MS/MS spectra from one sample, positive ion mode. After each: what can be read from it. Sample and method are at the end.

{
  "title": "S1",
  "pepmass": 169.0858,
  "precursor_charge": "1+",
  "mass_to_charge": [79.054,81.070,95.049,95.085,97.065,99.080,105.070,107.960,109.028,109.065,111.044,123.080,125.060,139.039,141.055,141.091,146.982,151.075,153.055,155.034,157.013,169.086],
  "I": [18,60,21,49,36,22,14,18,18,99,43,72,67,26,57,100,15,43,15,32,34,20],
  "ann": ["C6H7+ loss of C3H6O3","C6H9+ loss of C3H4O3","C6H7O+ loss of C3H6O2","C7H11+ loss of C2H2O3","C6H9O+ loss of C3H4O2","C6H11O+ loss of C3H2O2","C8H9+ loss of CH2O2 + H2O","","C6H5O2+ loss of C3H8O","C7H9O+ loss of C2H4O2","C6H7O2+ loss of C3H6O","","C7H9O2+ loss of C2H4O","C7H7O3+ loss of C2H6","C7H9O3+ loss of C2H4","C8H13O2+ loss of CO","","C9H11O2+ loss of H2O","C8H9O3+ loss of CH4","","","precursor"]
}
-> Ion C9H13O3+, likely [M+H]+ of C9H12O3; structure open. Eluted at 46 s.
Possible structures for C9H12O3 [M+H]+ (probability): Epoxyoxophorone, CC1(C)CC(=O)C2OC2(C)C1=O, p=23%; 1,4,4-trimethyl-7-oxabicyclo[4.1.0]heptane-2,5-dione, CC1(C)CC(=O)C2(C)OC2C1=O, p=5%; not listed, p=72%

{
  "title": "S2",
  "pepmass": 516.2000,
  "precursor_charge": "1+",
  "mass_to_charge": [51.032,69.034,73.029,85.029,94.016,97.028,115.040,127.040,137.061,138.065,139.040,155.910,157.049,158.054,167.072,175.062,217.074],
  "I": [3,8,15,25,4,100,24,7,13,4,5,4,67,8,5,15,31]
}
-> Small ions: 85.029 C4H5O2+, 73.029 C3H5O2+. Eluted at 47 s.

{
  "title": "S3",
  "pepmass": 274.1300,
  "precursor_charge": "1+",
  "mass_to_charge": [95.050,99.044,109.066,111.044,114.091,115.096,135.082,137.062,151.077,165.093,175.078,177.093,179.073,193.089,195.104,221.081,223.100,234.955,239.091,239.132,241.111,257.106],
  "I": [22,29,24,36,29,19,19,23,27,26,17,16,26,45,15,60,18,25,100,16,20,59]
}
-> Small ions: 109.066 C7H9O+. Eluted at 55 s.

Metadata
Organism or sample type: Homo sapiens
MS platform: Q Exactive
Preparation in this study: C18 reversed-phase UHPLC on a Thermo Q Exactive, positive polarity LC-MS/MS acquisition.
Study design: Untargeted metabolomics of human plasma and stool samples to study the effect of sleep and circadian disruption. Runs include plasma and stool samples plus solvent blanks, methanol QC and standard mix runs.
Material: feces
Method: C18 RP-UHPLC, positive mode, Q Exactive
Data set: ONR HumanStudy
Tags: Sleep
